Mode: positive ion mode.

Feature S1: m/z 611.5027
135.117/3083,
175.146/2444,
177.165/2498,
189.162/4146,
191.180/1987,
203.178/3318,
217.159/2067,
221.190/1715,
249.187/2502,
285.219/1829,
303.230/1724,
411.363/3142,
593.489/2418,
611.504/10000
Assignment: Ion formula C40H67O4+; adduct and structure open. A better scan would help confirm this. tR 9.2 min.

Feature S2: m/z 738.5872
239.091/2247 [C12H15O5+],
257.103/1342 [C12H17O6+],
259.240/1584 [C19H31+],
276.268/10000 [C19H34N+],
277.273/1912,
294.282/1700,
300.288/1162 [C18H38NO2+],
308.148/1700 [C16H22NO5+],
309.152/986,
411.362/737,
558.523/1594 [C37H68NO2+ (loss of C6H12O6)],
559.535/941,
735.499/1594,
736.501/1383
Assignment: C43H80NO8+; most likely C43H79NO8 as [M+H]+. No structure assigned. Class: Sphingolipids. tR 9.3 min.

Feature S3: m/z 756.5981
184.073/768,
213.076/1367 [C10H13O5+],
259.242/998 [C19H31+],
276.268/10000 [C19H34N+],
277.279/1417,
294.135/624 [C15H20NO5+],
294.279/908 [C19H36NO+],
300.291/1729,
366.337/731 [C23H44NO2+],
396.348/945 [C24H46NO3+],
421.341/751,
437.344/682,
558.520/813,
560.532/624
Assignment: Likely the lipid HexCer 37:2;O3 (C43H81NO9, [M+H]+). tR 9.3 min.

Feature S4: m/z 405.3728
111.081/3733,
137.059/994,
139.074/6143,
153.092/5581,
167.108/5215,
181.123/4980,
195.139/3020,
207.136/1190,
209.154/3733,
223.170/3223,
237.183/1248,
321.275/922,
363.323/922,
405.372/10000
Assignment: Best ion formula, uncertain: C27H49O2+. A better scan would help confirm this. tR 9.3 min.

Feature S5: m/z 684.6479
173.134/625,
181.121/888 [C11H17O2+],
264.269/4126 [C18H34N+],
265.250/2561,
270.278/1013 [C17H36NO+],
282.278/10000 [C18H36NO+],
283.282/1921,
300.290/3450 [C18H38NO2+],
301.290/1059,
318.301/688 [C18H40NO3+],
384.385/692 [C24H50NO2+],
648.623/1001,
666.636/4077 [C42H84NO4+ (loss of H2O)],
667.644/848
Assignment: A weak lead: Cer 42:0;O4, C42H85NO5, [M+H]+. tR 9.4 min.

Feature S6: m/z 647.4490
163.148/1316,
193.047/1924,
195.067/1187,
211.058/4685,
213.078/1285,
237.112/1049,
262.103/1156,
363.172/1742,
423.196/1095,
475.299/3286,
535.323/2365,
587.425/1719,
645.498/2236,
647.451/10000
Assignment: Ion formula C36H64NaO8+; adduct and structure open. A better scan would help confirm this. tR 9.4 min.

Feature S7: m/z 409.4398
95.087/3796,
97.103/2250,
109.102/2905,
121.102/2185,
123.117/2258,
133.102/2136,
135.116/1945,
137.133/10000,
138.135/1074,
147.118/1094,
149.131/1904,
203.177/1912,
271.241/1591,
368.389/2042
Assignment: Low-mass fragments fit 137.133 C10H17+, 135.116 C10H15+, 133.102 C10H13+, 123.117 C9H15+, 121.102 C9H13+. tR 9.4 min.

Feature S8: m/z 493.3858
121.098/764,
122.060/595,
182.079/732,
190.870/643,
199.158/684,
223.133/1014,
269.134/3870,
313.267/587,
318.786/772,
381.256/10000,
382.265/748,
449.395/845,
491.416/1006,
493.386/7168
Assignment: Best ion formula, uncertain: C28H54NaO5+. A better scan would help confirm this. tR 9.5 min.

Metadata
Species: Atta texana
Acquired on: maXis
Material: fungus garden
Method: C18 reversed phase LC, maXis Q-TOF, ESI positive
Extract: dichloromethane-methanol (2:1)
Setting: fungus garden layer D
Project: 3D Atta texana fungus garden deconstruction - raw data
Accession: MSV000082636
